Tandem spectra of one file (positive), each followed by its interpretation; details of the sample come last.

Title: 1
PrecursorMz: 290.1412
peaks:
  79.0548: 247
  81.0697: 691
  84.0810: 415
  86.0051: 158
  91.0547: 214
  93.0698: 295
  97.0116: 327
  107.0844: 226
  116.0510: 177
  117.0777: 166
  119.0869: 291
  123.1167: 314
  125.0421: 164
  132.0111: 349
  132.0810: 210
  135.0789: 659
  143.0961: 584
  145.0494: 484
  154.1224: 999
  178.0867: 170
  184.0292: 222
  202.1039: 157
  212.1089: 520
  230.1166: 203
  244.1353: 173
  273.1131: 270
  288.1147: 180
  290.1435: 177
Mass differences fit NH3 to 273.1131, CH2O2 to 244.1353. Small ions: 154.1224 C9H16NO+, 145.0494 C6H9O4+, 132.0810 C9H10N+, 123.1167 C9H15+, 93.0698 C7H9+, 91.0547 C7H7+, 84.0810 C5H10N+, 81.0697 C6H9+. Often a marker: 91.0547 (benzyl or tropylium), 84.0810 (lysine or pipecolate immonium); isomers are possible. Retention time: 3.1 min.

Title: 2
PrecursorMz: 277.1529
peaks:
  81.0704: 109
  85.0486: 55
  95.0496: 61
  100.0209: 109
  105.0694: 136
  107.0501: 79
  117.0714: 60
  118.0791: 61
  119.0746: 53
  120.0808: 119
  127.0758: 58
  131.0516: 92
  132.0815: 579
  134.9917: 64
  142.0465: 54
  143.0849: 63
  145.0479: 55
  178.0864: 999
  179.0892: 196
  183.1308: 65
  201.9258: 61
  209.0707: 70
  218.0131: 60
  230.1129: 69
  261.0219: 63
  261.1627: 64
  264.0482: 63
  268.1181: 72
Small ions: 143.0849 C11H11+, 127.0758 C7H11O2+, 120.0808 C8H10N+, 105.0694 C8H9+, 95.0496 C6H7O+, 81.0704 C6H9+. Retention time: 3.2 min.

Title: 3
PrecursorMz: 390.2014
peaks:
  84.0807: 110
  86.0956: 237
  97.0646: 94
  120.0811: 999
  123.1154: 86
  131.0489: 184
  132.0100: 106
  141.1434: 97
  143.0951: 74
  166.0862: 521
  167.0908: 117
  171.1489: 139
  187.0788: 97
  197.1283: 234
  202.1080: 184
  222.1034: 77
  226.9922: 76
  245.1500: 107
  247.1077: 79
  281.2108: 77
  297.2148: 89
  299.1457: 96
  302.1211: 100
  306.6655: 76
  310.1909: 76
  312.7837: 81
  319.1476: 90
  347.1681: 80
Ion formula probably C20H28N3O5+. Retention time: 3.2 min.

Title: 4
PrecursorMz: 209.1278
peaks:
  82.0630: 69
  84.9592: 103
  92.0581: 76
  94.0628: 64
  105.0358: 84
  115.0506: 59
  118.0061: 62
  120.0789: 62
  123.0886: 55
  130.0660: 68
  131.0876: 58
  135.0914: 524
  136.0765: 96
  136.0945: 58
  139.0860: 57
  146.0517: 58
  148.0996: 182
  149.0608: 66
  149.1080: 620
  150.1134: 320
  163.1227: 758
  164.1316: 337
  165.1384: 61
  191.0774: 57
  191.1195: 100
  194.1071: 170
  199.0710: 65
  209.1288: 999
Mass differences fit CH2O2 to 163.1227. Ion formula C11H17N2O2+; adduct and structure open. A better scan would help confirm this. Retention time: 3.2 min.

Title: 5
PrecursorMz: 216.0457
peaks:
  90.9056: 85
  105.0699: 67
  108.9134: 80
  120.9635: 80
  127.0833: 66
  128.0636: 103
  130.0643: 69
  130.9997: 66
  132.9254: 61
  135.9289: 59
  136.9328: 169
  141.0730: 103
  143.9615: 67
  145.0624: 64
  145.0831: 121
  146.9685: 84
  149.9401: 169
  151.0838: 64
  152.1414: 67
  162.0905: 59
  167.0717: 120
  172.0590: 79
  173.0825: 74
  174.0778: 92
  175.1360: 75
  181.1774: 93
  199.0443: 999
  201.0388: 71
Small ions: 130.0643 C9H8N+. Retention time: 3.2 min.

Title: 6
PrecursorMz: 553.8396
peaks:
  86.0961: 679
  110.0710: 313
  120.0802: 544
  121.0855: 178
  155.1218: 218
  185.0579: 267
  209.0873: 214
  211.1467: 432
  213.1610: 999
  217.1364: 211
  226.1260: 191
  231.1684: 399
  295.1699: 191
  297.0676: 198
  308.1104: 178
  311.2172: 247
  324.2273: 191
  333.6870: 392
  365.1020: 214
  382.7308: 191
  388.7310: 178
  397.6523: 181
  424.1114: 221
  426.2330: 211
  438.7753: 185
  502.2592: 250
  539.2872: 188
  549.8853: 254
Small ions: 120.0802 C8H10N+, 110.0710 C5H8N3+, 86.0961 C5H12N+. Often a marker: 120.0802 (phenylalanine immonium), 110.0710 (histidine immonium), 86.0961 (leucine or isoleucine immonium); isomers are possible. Retention time: 3.2 min.

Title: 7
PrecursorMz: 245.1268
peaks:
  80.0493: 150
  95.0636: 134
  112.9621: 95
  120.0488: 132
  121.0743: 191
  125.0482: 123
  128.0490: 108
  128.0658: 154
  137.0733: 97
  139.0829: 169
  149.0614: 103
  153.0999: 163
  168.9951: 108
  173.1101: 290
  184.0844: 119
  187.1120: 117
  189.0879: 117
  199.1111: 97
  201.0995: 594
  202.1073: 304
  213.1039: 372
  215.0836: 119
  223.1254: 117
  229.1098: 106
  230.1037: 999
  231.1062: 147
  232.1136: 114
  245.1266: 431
Small ions: 128.0490 C9H6N+, 80.0493 C5H6N+. Retention time: 3.3 min.

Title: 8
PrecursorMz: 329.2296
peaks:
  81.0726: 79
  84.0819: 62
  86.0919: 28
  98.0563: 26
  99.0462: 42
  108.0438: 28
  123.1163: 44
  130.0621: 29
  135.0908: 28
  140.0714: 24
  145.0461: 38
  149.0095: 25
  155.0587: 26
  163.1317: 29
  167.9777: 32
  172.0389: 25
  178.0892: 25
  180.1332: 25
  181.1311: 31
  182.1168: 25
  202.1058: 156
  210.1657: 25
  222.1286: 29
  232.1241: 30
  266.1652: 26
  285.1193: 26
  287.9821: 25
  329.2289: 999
Small ions: 135.0908 C8H11N2+, 123.1163 C9H15+. Retention time: 3.4 min.

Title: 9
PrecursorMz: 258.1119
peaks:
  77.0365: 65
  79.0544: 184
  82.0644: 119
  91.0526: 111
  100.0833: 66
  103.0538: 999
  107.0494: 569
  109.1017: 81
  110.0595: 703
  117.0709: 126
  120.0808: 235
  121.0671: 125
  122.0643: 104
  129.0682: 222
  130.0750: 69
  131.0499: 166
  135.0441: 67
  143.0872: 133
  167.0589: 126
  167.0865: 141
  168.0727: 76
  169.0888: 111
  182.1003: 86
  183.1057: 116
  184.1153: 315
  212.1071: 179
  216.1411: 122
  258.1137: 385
Mass differences fit CH2O2 to 212.1071, C5H7NO3 to 129.0682. Main product ions: 110.0595 C6H8NO+, 107.0494 C7H7O+, 103.0538 C8H7+. C15H16NO3+; most likely C15H15NO3 as [M+H]+. No structure assigned. Retention time: 3.4 min.
Structure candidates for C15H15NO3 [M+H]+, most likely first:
3-(3-methyl-2-oxo-1-pyridinyl)-2-phenylpropanoic acid, Cc1cccn(CC(C(=O)O)c2ccccc2)c1=O, p=0.10
none of these, p=0.90

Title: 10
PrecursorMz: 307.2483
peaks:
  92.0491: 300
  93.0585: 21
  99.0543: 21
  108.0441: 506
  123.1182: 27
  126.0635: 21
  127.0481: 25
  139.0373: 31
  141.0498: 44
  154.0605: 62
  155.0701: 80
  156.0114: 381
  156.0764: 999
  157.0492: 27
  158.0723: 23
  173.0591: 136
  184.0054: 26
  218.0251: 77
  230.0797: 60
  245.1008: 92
Small ions: 108.0441 C6H6NO+, 92.0491 C6H6N+. Retention time: 3.4 min.

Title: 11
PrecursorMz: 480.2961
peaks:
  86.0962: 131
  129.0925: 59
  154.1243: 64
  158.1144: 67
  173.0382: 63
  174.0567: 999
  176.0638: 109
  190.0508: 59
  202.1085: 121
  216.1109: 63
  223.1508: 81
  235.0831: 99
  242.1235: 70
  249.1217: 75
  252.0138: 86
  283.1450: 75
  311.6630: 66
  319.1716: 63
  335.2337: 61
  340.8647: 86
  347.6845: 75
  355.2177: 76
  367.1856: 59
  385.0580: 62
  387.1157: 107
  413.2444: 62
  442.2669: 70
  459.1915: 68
Small ions: 86.0962 C5H12N+. Retention time: 3.4 min.

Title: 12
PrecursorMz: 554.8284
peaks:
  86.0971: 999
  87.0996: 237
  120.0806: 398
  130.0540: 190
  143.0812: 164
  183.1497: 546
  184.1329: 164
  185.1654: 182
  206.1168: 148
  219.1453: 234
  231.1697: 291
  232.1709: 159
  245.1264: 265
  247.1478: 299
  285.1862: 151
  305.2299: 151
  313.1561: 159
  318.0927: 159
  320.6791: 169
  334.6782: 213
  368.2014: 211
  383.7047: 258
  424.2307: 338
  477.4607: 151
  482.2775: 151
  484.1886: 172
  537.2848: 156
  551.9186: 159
Small ions: 143.0812 C6H11N2O2+, 120.0806 C8H10N+. Often a marker: 120.0806 (phenylalanine immonium); isomers are possible. Retention time: 3.5 min.

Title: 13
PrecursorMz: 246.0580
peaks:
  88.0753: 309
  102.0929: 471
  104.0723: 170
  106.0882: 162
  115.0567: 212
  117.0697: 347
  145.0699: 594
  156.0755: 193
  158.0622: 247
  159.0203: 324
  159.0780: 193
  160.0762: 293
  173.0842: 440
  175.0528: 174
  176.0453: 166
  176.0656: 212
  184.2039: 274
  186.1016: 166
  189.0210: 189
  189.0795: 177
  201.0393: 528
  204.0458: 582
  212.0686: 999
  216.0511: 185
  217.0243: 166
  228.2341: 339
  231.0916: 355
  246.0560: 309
Ion formula probably C13H12NO2S+. A better scan would help confirm this. Retention time: 3.6 min.

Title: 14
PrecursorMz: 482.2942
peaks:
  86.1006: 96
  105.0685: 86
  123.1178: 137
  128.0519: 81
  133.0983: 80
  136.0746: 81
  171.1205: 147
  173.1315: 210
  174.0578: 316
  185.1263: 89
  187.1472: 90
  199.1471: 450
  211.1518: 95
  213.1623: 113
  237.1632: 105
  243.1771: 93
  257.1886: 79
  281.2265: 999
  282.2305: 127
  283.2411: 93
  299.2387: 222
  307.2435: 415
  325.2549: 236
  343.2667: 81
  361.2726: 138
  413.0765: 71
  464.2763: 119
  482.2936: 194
Small ions: 173.1315 C13H17+. Formula candidates: C26H44NO5S+, score 0.27. Retention time: 3.8 min.

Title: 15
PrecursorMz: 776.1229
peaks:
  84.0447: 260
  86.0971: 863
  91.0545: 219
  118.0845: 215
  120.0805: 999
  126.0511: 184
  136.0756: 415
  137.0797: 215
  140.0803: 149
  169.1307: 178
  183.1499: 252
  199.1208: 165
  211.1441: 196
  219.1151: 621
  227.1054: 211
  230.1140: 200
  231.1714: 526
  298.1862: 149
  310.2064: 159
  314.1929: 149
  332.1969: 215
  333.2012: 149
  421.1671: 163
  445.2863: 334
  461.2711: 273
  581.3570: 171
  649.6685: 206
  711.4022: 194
Small ions: 136.0756 C8H10NO+, 120.0805 C8H10N+, 91.0545 C7H7+, 84.0447 C4H6NO+. Often a marker: 136.0756 (tyrosine immonium), 120.0805 (phenylalanine immonium), 91.0545 (benzyl or tropylium); isomers are possible. Retention time: 3.8 min.

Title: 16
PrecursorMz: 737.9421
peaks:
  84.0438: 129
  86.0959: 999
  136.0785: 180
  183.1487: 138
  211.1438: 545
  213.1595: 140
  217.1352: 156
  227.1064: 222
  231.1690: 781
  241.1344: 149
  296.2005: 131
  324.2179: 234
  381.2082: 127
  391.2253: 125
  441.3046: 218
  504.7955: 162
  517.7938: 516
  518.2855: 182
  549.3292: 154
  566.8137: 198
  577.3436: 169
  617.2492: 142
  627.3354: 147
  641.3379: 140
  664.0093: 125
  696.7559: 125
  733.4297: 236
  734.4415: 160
Small ions: 86.0959 C5H12N+, 84.0438 C4H6NO+. Often a marker: 86.0959 (leucine or isoleucine immonium); isomers are possible. Retention time: 3.9 min.

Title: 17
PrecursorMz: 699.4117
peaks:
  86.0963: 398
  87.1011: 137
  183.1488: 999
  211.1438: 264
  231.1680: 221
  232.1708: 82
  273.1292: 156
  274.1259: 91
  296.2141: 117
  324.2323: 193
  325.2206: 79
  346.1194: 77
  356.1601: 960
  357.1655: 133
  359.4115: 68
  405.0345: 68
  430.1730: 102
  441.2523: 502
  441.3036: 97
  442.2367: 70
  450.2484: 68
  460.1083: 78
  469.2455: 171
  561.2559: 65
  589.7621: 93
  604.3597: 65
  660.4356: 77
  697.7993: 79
Small ions: 86.0963 C5H12N+. Often a marker: 86.0963 (leucine or isoleucine immonium); isomers are possible. Retention time: 3.9 min.

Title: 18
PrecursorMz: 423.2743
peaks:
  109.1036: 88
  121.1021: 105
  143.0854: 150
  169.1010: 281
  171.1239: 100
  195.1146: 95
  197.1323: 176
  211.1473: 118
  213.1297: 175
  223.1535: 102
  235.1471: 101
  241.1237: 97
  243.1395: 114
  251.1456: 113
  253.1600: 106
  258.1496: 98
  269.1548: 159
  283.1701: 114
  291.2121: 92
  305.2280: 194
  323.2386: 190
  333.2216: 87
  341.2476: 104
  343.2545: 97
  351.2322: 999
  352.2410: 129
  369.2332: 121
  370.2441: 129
Peaks explained: 351.2322 C24H31O2+, 197.1323 C15H17+, 169.1010 C13H13+, 143.0854 C11H11+. C24H39O6+; most likely C24H38O6 as [M+H]+. No structure assigned. Likely class: Steroids and steroid derivatives. Retention time: 4.0 min.

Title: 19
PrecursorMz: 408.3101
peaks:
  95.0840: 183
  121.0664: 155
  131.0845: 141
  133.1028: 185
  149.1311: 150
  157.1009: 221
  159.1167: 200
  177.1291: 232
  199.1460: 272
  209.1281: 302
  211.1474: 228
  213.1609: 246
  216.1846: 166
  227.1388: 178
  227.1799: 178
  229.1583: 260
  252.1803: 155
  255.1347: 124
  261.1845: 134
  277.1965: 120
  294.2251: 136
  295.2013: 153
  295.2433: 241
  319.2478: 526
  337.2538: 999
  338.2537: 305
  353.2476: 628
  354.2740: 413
Fragment formulas: 211.1474 C16H19+, 159.1167 C12H15+, 157.1009 C12H13+, 131.0845 C10H11+. Ion formula probably C24H42NO4+. Retention time: 4.3 min.

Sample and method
Mass spectrometer: maXis
Study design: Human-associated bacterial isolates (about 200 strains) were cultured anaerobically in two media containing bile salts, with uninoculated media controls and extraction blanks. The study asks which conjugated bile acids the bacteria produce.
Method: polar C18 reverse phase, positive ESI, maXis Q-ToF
Extract: methanol
Run type: medium control
Time: 72 h anaerobic incubation
Project: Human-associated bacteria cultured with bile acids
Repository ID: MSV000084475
